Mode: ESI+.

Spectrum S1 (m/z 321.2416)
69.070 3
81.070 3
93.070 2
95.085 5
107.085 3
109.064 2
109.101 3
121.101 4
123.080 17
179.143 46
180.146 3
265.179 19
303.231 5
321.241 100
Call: Tentatively the lipid FA 20:4;O (C20H32O3, [M+H]+). Confidence 0.53. Eluted at 6.6 min.
Peak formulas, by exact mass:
  321.241 = precursor
  303.231 = C20H31O2+ (loss of H2O)
  265.179 = C16H25O3+ (loss of C4H8)
  179.143 = C12H19O+ (loss of C8H14O2)
  123.080 = C8H11O+ (loss of C12H22O2)
  109.101 = C8H13+
  109.064 = C7H9O+
  107.085 = C8H11+
  95.085 = C7H11+
  93.070 = C7H9+
  81.070 = C6H9+
  69.070 = C5H9+

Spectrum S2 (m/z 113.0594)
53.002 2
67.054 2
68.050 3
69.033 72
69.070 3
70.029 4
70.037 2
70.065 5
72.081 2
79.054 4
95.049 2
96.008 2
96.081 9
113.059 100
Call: Tentatively (Hydroxyethyl)methacrylate, C=C(C)C(=O)OCCO (C6H10O3, [M+H-H2O]+). Confidence 0.67. Eluted at 6.6 min.
Peak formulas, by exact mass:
  113.059 = precursor
  69.070 = C5H9+ (loss of CO2)
  69.033 = C4H5O+ (loss of C2H4O)
Candidates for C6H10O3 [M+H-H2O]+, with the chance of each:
  (Hydroxyethyl)methacrylate, C=C(C)C(=O)OCCO: 0.67
  not listed: 0.33

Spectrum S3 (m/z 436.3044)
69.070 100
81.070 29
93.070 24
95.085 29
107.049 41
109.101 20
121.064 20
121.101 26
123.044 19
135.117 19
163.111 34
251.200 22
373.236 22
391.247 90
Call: C25H42NO5+; most likely C25H38O5 as [M+NH4]+. No structure assigned. Confidence 0.80. Eluted at 6.6 min.
Peak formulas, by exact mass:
  391.247 = C23H35O5+ (loss of C2H7N)
  373.236 = C23H33O4+ (loss of C2H9NO)
  251.200 = C16H27O2+ (loss of C9H15NO3)
  163.111 = C11H15O+
  135.117 = C10H15+
  123.044 = C7H7O2+
  121.064 = C8H9O+
  109.101 = C8H13+
  107.049 = C7H7O+
  95.085 = C7H11+
  93.070 = C7H9+
  81.070 = C6H9+
  69.070 = C5H9+

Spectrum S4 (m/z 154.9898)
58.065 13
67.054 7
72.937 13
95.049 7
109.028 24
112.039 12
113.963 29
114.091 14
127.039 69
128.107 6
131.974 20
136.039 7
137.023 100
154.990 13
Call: Probably not a sample metabolite as such: iron adduct ion, FeC4H7N2O+. A better scan would help confirm this. Confidence 0.91. Eluted at 6.6 min.

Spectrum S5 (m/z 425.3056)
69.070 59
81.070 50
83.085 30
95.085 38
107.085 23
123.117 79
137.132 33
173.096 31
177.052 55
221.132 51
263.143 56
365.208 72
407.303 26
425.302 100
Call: Best ion formula, uncertain: C28H41O3+. A better scan would help confirm this. Confidence 0.74. Eluted at 6.6 min.
Peak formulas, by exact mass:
  425.302 = precursor
  221.132 = C17H17+
  173.096 = C12H13O+
  137.132 = C10H17+
  123.117 = C9H15+
  107.085 = C8H11+
  95.085 = C7H11+
  83.085 = C6H11+
  81.070 = C6H9+
  69.070 = C5H9+

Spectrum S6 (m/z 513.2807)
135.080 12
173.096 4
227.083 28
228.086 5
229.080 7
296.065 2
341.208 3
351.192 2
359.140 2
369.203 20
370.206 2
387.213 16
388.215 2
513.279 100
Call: C28H42NaO7+; most likely C28H42O7 as [M+Na]+. No structure assigned. A better scan would help confirm this. Confidence 0.72. Eluted at 6.6 min.
Peak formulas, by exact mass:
  513.279 = precursor
  387.213 = C21H32NaO5+ (loss of C7H10O2)
  369.203 = C21H30NaO4+ (loss of C7H12O3)
  351.192 = C21H28NaO3+ (loss of C7H14O4)
  341.208 = C20H30NaO3+ (loss of C8H12O4)
  173.096 = C12H13O+
  135.080 = C9H11O+

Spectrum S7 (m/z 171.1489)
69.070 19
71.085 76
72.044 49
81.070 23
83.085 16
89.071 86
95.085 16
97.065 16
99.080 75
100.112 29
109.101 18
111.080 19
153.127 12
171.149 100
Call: C9H19N2O+; most likely C9H18N2O as [M+H]+. No structure assigned. Confidence 0.88. Eluted at 6.6 min.
Peak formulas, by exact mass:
  171.149 = precursor
  111.080 = C7H11O+ (loss of C2H8N2)
  109.101 = C8H13+ (loss of CH6N2O)
  100.112 = C6H14N+ (loss of C3H5NO)
  99.080 = C6H11O+ (loss of C3H8N2)
  97.065 = C6H9O+ (loss of C3H10N2)
  95.085 = C7H11+ (loss of C2H8N2O)
  89.071 = C3H9N2O+ (loss of C6H10)
  83.085 = C6H11+ (loss of C3H8N2O)
  81.070 = C6H9+ (loss of C3H10N2O)
  72.044 = C3H6NO+ (loss of C6H13N)
  71.085 = C5H11+ (loss of C4H8N2O)
  69.070 = C5H9+ (loss of C4H10N2O)

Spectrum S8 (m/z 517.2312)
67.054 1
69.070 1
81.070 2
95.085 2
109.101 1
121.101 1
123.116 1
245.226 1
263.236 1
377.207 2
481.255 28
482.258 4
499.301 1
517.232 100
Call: C27H39ClNaO6+; most likely C27H39ClO6 as [M+Na]+. No structure assigned. Confidence 0.81. Eluted at 6.7 min.
Peak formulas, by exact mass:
  517.232 = precursor
  481.255 = C27H38NaO6+ (loss of HCl)
  263.236 = C18H31O+
  245.226 = C18H29+
  109.101 = C8H13+
  95.085 = C7H11+
  81.070 = C6H9+

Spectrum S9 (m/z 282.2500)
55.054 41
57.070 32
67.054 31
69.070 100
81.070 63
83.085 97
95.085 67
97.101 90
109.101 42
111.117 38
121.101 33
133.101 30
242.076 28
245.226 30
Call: Ion formula C18H33O2+; adduct and structure open. What was isolated is the M+1 isotope of that ion. Confidence 0.92. Eluted at 6.7 min.

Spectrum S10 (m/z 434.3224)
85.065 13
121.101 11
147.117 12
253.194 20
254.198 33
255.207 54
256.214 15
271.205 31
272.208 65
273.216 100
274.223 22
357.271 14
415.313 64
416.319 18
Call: Fragments with one fitting formula: 147.117 C11H15+, 85.065 C5H9O+. No confident formula. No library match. Eluted at 6.7 min.

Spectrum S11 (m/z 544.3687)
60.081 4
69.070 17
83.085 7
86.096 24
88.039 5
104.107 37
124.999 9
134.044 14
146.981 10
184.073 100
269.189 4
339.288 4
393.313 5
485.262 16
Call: Fragments with one fitting formula: 104.107 C5H14NO+, 88.039 C3H6NO2+, 86.096 C5H12N+, 83.085 C6H11+, 69.070 C5H9+. No confident formula. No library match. Eluted at 6.7 min.

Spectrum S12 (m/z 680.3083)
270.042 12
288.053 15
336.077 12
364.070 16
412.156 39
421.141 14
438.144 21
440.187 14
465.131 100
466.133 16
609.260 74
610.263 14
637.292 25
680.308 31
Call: No confident formula. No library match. Eluted at 6.7 min.

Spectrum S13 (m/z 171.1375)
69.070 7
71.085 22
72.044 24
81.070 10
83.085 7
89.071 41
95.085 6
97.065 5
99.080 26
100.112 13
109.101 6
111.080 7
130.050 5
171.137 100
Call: C10H19O2+; most likely C10H18O2 as [M+H]+. No structure assigned. Confidence 0.97. Eluted at 6.7 min.
Peak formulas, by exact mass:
  171.137 = precursor
  111.080 = C7H11O+ (loss of C3H8O)
  109.101 = C8H13+ (loss of C2H6O2)
  99.080 = C6H11O+ (loss of C4H8O)
  97.065 = C6H9O+ (loss of C4H10O)
  95.085 = C7H11+ (loss of C3H8O2)
  83.085 = C6H11+ (loss of C4H8O2)
  81.070 = C6H9+ (loss of C4H10O2)
  71.085 = C5H11+ (loss of C5H8O2)
  69.070 = C5H9+ (loss of C5H10O2)
Candidates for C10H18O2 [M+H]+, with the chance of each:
  3-methylnonane-2,4-dione, CCCCCC(=O)C(C)C(C)=O: 0.12
  not listed: 0.88

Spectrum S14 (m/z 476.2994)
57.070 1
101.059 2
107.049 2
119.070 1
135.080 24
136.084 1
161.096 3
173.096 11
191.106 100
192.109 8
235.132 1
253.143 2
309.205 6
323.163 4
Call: [M+NH4]+ of C27H38O6, probably CCCCOCCOCC(O)COc1ccc(C(C)(C)c2ccc(OCC3CO3)cc2)cc1. Likely class: Benzene and substituted derivatives. Confidence 0.78. Eluted at 6.7 min.
Peak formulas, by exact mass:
  309.205 = C18H29O4+ (*C(C)(C)c1ccc(OCC(O)COCCOCCCC)cc1)
  191.106 = C12H15O2+ (*C(C)(C)c1ccc(OCC2CO2)cc1)
  173.096 = C12H13O+
  135.080 = C9H11O+
Candidates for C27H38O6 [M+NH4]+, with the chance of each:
  CCCCOCCOCC(O)COc1ccc(C(C)(C)c2ccc(OCC3CO3)cc2)cc1: 0.78
  not listed: 0.22

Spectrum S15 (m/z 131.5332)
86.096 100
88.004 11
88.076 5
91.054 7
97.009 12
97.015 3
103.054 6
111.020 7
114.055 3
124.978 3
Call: No confident formula. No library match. Eluted at 6.7 min.

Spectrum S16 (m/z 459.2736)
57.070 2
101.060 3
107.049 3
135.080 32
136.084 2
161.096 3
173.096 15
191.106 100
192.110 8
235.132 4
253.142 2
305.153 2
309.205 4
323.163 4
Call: [M+H]+ of C27H38O6, probably CCCCOCCOCC(O)COc1ccc(C(C)(C)c2ccc(OCC3CO3)cc2)cc1. Likely class: Benzene and substituted derivatives. Confidence 0.71. Eluted at 6.7 min.
Peak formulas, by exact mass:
  309.205 = C18H29O4+ (*C(C)(C)c1ccc(OCC(O)COCCOCCCC)cc1)
  235.132 = C14H19O3+
  191.106 = C12H15O2+ (*C(C)(C)c1ccc(OCC2CO2)cc1)
  173.096 = C12H13O+
  135.080 = C9H11O+
Candidates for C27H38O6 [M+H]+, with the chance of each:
  CCCCOCCOCC(O)COc1ccc(C(C)(C)c2ccc(OCC3CO3)cc2)cc1: 0.71
  not listed: 0.29

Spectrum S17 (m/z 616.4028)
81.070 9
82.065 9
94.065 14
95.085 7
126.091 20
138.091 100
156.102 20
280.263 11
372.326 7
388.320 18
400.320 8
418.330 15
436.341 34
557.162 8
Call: C32H58NO10+; most likely C32H57NO10 as [M+H]+. No structure assigned. Confidence 0.89. Eluted at 6.7 min.
Peak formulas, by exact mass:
  436.341 = C26H46NO4+ (loss of C6H12O6)
  418.330 = C26H44NO3+ (loss of C6H14O7)
  388.320 = C25H42NO2+
  372.326 = C25H42NO+
  280.263 = C18H34NO+
  156.102 = C8H14NO2+
  138.091 = C8H12NO+
  126.091 = C7H12NO+
  95.085 = C7H11+
  94.065 = C6H8N+
  82.065 = C5H8N+
  81.070 = C6H9+

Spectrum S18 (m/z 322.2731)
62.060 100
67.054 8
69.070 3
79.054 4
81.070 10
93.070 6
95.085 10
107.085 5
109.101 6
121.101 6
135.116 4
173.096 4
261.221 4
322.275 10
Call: Tentatively the lipid NAE 18:3 (C20H35NO2, [M+H]+). Confidence 0.98. Eluted at 6.7 min.
Peak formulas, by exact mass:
  322.275 = precursor
  109.101 = C8H13+
  107.085 = C8H11+
  95.085 = C7H11+
  93.070 = C7H9+
  81.070 = C6H9+
  67.054 = C5H7+
  62.060 = C2H8NO+

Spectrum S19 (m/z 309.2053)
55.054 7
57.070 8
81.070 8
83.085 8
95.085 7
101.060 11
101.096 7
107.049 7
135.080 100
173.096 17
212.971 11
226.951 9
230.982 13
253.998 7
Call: Best ion formula, uncertain: C18H29O4+. Confidence 0.78. Eluted at 6.7 min.
Peak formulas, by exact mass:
  135.080 = C9H11O+ (loss of C9H18O3)
  107.049 = C7H7O+
  101.096 = C6H13O+
  101.060 = C5H9O2+
  95.085 = C7H11+
  83.085 = C6H11+
  81.070 = C6H9+
  57.070 = C4H9+
  55.054 = C4H7+

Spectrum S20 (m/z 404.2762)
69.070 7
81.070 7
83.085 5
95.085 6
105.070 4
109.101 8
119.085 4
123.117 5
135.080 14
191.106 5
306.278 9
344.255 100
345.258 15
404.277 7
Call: Best ion formula, uncertain: C22H39NNaO4+. Confidence 0.68. Eluted at 6.7 min.
Peak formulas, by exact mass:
  404.277 = precursor
  344.255 = C20H35NNaO2+ (loss of C2H4O2)
  306.278 = C20H36NO+ (loss of C2H3NaO3)
  191.106 = C12H15O2+
  135.080 = C9H11O+
  123.117 = C9H15+
  119.085 = C9H11+
  109.101 = C8H13+
  105.070 = C8H9+
  95.085 = C7H11+
  83.085 = C6H11+
  81.070 = C6H9+
  69.070 = C5H9+

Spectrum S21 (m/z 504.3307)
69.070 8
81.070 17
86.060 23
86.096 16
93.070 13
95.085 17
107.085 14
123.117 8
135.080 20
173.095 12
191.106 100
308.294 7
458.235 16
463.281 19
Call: Best ion formula, uncertain: C29H46NO6+. A better scan would help confirm this. Confidence 0.81. Eluted at 6.7 min.
Peak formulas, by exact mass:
  308.294 = C20H38NO+ (loss of C9H8O5)
  191.106 = C12H15O2+
  173.095 = C12H13O+
  135.080 = C9H11O+
  123.117 = C9H15+
  107.085 = C8H11+
  95.085 = C7H11+
  93.070 = C7H9+
  86.096 = C5H12N+
  86.060 = C4H8NO+
  81.070 = C6H9+
  69.070 = C5H9+

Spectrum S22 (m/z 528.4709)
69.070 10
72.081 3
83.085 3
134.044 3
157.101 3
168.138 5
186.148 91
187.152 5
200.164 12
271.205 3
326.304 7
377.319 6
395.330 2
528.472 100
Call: Best ion formula, uncertain: C30H62N3O4+. Confidence 0.56. Eluted at 6.7 min.
Peak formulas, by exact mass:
  528.472 = precursor
  326.304 = C20H40NO2+
  200.164 = C11H22NO2+
  186.148 = C10H20NO2+
  168.138 = C10H18NO+
  69.070 = C5H9+

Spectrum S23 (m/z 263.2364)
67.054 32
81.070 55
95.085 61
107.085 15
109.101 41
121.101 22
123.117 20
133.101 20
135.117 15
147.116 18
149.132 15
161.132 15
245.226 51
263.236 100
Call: Ion formula C18H31O+; adduct and structure open. Likely class: Fatty Acyls. Confidence 1.00. Eluted at 6.8 min.
Peak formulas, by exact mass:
  263.236 = precursor
  245.226 = C18H29+ (loss of H2O)
  161.132 = C12H17+ (loss of C6H14O)
  149.132 = C11H17+ (loss of C7H14O)
  147.116 = C11H15+ (loss of C7H16O)
  135.117 = C10H15+ (loss of C8H16O)
  133.101 = C10H13+ (loss of C8H18O)
  123.117 = C9H15+ (loss of C9H16O)
  109.101 = C8H13+ (loss of C10H18O)
  107.085 = C8H11+ (loss of C10H20O)
  95.085 = C7H11+ (loss of C11H20O)
  81.070 = C6H9+ (loss of C12H22O)
  67.054 = C5H7+ (loss of C13H24O)

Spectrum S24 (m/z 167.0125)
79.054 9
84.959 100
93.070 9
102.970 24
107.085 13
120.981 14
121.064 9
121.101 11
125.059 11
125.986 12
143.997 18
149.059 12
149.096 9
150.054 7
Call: Best ion formula, uncertain: C11H3O2+. Possibly formed in the source. Eluted at 6.8 min.

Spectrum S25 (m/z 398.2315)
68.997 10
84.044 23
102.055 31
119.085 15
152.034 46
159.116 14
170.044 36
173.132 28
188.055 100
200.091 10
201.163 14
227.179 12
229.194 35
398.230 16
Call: C24H32NO4+; most likely C24H31NO4 as [M+H]+. No structure assigned. Confidence 0.94. Eluted at 6.8 min.
Peak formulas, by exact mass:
  398.230 = precursor
  229.194 = C17H25+ (loss of C7H7NO4)
  227.179 = C17H23+ (loss of C7H9NO4)
  201.163 = C15H21+ (loss of C9H11NO4)
  200.091 = C9H14NO4+ (loss of C15H18)
  173.132 = C13H17+
  170.044 = C7H8NO4+
  159.116 = C12H15+
  152.034 = C7H6NO3+
  119.085 = C9H11+
  102.055 = C4H8NO2+
  84.044 = C4H6NO+
  68.997 = C3HO2+
Candidates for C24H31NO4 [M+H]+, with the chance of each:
  Altercrasin E, CC=CC1C=C2C=CC3CC(C)CCC3C2(C)C(=O)C12C(=O)NC(C(C)O)C2=O: 0.15
  CC=CC=CC1C=CC2CC(C)C=CC2C1(C)C(O)=C1C(=O)NC(C(C)O)C1=O (in silico): 0.10
  not listed: 0.75

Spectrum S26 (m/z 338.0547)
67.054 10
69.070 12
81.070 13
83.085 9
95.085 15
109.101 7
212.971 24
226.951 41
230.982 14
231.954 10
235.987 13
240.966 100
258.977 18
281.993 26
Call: Reads as inorganic or metal-containing ion. Confidence 0.80. Eluted at 6.8 min.

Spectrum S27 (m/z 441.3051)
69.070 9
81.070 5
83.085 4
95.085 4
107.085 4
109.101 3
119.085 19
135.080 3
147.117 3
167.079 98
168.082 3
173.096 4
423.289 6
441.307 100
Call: Fragments with one fitting formula: 119.085 C9H11+, 81.070 C6H9+, 69.070 C5H9+. No confident formula. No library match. Eluted at 6.8 min.

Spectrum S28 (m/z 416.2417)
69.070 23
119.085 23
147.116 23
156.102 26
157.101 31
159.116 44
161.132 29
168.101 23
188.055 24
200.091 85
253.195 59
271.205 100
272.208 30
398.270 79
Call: C24H34NO5+; most likely C24H33NO5 as [M+H]+. No structure assigned. Confidence 0.88. Eluted at 6.8 min.
Peak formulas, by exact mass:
  271.205 = C19H27O+ (loss of C5H7NO4)
  253.195 = C19H25+ (loss of C5H9NO5)
  200.091 = C9H14NO4+
  188.055 = C7H10NO5+
  168.101 = C9H14NO2+
  161.132 = C12H17+
  159.116 = C12H15+
  157.101 = C12H13+
  156.102 = C8H14NO2+
  147.116 = C11H15+
  119.085 = C9H11+
  69.070 = C5H9+

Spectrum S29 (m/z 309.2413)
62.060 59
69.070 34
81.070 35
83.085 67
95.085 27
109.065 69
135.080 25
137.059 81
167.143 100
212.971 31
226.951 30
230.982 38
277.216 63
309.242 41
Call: C19H33O3+; most likely C19H32O3 as [M+H]+. No structure assigned. Confidence 0.81. Eluted at 6.8 min.
Peak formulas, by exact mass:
  309.242 = precursor
  277.216 = C18H29O2+ (loss of CH4O)
  167.143 = C11H19O+ (loss of C8H14O2)
  137.059 = C8H9O2+ (loss of C11H24O)
  135.080 = C9H11O+ (loss of C10H22O2)
  109.065 = C7H9O+
  95.085 = C7H11+
  83.085 = C6H11+
  81.070 = C6H9+
  69.070 = C5H9+

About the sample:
Organism or sample type: Alternaria
Instrument: Q Exactive
Preparation in this study: 3 weeks solid Cheerios culture, ethyl acetate extraction, resuspended in 9:1 methanol-water with sulfadimethoxine; Vanquish C18 (Kinetex) reverse phase, Q Exactive Plus, positive ESI.
Run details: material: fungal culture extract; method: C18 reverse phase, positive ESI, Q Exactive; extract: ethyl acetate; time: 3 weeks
Dataset: Chemical and Genetic Fungal Diversity
